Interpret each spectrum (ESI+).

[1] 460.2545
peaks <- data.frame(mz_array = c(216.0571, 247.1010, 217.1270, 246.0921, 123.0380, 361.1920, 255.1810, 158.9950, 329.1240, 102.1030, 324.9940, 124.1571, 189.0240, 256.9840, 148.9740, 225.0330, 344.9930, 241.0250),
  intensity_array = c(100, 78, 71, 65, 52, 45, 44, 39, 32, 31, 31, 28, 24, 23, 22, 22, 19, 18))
Best ion formula, uncertain: C22H38NO9+. This scan alone may not settle the call. Much of the strong signal is not assigned to this ion. Retention 7.0 min.

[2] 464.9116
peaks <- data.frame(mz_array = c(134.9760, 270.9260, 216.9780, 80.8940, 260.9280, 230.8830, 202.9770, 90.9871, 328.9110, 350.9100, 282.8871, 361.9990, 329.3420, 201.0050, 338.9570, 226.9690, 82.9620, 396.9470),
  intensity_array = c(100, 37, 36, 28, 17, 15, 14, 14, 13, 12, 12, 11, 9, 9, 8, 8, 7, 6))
Likely inorganic or metal-containing ion. Retention 7.0 min.

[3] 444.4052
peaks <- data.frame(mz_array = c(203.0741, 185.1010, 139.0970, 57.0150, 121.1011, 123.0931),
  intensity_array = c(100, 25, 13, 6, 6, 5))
The ion is C26H54NO4+. This scan alone may not settle the call. Retention 7.0 min.

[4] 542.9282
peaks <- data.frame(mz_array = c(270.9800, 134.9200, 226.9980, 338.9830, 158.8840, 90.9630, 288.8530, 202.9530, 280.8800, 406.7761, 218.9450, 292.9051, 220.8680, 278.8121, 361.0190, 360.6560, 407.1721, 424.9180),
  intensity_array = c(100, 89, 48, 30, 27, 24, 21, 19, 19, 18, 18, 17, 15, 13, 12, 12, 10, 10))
Likely inorganic or metal-containing ion. Retention 7.0 min.

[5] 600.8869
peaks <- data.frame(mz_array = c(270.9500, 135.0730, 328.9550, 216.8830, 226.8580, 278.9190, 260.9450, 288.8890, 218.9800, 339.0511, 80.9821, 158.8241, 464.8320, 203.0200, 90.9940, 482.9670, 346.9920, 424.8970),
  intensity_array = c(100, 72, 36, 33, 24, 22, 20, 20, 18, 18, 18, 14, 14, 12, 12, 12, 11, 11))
Likely inorganic or metal-containing ion. Retention 7.0 min.

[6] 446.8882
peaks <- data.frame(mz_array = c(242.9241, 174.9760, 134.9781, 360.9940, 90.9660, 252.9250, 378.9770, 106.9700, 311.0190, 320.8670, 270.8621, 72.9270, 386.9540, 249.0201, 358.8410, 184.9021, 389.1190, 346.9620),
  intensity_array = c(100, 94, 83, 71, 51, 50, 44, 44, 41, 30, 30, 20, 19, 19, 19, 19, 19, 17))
Likely inorganic or metal-containing ion. Retention 7.0 min.

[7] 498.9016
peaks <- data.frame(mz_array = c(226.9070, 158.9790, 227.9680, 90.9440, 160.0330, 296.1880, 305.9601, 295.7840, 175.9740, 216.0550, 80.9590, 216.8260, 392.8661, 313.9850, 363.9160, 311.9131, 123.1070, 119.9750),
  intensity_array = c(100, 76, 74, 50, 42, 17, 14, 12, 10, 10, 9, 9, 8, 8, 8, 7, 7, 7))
Likely inorganic or metal-containing ion. Retention 7.0 min.

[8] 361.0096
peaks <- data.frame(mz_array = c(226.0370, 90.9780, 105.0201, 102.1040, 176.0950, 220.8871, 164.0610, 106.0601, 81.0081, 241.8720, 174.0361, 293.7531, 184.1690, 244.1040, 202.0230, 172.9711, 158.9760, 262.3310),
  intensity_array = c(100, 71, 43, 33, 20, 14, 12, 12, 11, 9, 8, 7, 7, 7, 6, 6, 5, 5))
Likely inorganic or metal-containing ion. This scan alone may not settle the call. Retention 7.0 min.

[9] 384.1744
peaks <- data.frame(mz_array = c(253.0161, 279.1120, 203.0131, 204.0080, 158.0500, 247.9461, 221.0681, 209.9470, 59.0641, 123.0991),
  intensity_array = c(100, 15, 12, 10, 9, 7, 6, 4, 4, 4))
Best ion formula, uncertain: C21H26N3O2S+. This scan alone may not settle the call. Retention 7.0 min.

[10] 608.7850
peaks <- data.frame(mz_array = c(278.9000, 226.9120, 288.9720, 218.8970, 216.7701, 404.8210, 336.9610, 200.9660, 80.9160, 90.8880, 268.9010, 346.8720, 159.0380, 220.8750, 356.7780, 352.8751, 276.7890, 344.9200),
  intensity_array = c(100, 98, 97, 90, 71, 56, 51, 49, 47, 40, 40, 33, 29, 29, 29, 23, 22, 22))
Likely inorganic or metal-containing ion. Retention 7.0 min.

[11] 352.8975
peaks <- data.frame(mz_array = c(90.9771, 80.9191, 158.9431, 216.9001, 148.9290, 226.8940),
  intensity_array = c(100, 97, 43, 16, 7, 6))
Likely inorganic or metal-containing ion. Retention 7.0 min.

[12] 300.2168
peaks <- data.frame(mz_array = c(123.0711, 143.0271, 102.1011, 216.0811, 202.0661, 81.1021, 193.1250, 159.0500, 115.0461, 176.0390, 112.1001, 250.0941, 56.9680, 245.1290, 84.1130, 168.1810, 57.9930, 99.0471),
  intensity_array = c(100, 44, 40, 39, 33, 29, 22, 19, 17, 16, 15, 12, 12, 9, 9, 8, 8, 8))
The ion is C16H30NO4+. This scan alone may not settle the call. Much of the strong signal is not assigned to this ion. Retention 7.0 min.

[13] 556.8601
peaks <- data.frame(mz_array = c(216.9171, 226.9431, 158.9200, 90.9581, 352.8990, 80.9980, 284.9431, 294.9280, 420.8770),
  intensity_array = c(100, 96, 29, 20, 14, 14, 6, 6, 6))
Likely inorganic or metal-containing ion. Retention 7.0 min.

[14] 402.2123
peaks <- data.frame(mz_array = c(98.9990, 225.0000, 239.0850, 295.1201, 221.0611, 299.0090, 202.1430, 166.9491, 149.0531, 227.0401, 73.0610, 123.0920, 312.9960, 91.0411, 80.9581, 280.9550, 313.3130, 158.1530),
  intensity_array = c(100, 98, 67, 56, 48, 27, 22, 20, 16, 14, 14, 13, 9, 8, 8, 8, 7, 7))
Likely siloxane background ion. This scan alone may not settle the call. Retention 7.0 min.

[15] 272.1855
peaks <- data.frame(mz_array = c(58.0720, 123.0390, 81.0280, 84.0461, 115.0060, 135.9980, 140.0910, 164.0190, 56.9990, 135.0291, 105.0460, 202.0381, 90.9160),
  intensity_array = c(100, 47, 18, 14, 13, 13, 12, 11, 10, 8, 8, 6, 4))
The ion is C14H26NO4+. This scan alone may not settle the call. Much of the strong signal is not assigned to this ion. Retention 7.0 min.

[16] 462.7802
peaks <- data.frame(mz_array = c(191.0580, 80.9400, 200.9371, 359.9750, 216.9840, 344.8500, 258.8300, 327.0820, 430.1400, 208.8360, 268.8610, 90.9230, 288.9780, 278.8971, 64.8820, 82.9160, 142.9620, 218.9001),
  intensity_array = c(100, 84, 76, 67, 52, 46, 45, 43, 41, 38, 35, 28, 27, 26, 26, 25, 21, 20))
Likely inorganic or metal-containing ion. Retention 7.0 min.

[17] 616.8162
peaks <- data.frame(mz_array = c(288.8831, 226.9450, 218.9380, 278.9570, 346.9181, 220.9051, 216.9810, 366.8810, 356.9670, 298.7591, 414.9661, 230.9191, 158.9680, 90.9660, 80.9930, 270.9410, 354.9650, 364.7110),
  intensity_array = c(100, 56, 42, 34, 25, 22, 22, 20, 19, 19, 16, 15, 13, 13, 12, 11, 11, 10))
Likely inorganic or metal-containing ion. Retention 7.0 min.

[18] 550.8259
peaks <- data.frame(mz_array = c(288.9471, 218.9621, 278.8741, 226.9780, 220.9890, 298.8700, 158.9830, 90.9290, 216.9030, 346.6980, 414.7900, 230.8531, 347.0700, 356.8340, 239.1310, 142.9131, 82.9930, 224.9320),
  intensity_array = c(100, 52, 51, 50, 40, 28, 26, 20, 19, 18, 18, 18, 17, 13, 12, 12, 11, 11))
Likely inorganic or metal-containing ion. Retention 7.0 min.

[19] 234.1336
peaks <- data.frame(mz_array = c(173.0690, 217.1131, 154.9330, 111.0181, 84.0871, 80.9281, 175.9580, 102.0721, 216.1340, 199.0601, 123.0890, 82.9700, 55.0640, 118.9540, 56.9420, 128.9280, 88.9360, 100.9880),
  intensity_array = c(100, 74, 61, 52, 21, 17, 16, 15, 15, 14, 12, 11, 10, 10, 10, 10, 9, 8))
Best ion formula, uncertain: C10H20NO5+. Much of the strong signal is not assigned to this ion. Retention 7.0 min.

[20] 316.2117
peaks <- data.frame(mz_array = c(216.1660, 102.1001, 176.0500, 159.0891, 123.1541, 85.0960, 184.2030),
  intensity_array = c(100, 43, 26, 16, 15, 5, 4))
The ion is C16H30NO5+. This scan alone may not settle the call. Much of the strong signal is not assigned to this ion. Retention 7.0 min.

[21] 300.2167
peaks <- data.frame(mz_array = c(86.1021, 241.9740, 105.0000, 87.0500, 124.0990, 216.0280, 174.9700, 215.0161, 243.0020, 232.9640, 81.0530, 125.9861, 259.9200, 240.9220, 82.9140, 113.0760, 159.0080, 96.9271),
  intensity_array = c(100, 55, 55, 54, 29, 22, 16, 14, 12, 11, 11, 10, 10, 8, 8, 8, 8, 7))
The ion is C16H30NO4+. This scan alone may not settle the call. Much of the strong signal is not assigned to this ion. Retention 7.0 min.

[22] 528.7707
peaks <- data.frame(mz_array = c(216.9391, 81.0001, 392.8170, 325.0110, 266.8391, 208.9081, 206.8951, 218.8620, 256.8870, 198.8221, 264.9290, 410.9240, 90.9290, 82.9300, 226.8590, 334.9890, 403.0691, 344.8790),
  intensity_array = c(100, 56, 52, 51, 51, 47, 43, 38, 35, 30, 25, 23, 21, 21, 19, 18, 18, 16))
Likely inorganic or metal-containing ion. Retention 7.0 min.

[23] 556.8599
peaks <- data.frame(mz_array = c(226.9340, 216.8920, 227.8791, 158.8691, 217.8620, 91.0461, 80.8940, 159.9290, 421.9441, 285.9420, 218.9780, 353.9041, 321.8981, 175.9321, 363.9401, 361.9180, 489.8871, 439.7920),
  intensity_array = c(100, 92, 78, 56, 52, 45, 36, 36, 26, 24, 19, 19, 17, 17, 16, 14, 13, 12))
Likely inorganic or metal-containing ion. Retention 7.0 min.

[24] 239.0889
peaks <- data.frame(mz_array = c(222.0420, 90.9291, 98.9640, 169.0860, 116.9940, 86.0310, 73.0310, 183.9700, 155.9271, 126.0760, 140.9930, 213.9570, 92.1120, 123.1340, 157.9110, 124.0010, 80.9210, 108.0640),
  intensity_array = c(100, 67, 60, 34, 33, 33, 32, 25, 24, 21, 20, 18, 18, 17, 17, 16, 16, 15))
Not annotated. Retention 7.0 min.

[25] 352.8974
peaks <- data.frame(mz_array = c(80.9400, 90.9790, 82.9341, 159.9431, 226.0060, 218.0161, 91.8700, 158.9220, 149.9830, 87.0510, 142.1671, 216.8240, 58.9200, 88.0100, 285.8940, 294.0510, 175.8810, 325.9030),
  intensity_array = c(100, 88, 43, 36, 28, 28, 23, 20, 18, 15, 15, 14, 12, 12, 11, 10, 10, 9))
Likely inorganic or metal-containing ion. Retention 7.0 min.

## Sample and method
Organism: Homo sapiens
MS platform: Orbitrap Eclipse
Preparation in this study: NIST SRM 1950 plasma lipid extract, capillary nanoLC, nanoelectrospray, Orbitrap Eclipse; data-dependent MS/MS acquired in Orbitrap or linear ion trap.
Method: MS/MS in quadrupole linear ion trap
Material: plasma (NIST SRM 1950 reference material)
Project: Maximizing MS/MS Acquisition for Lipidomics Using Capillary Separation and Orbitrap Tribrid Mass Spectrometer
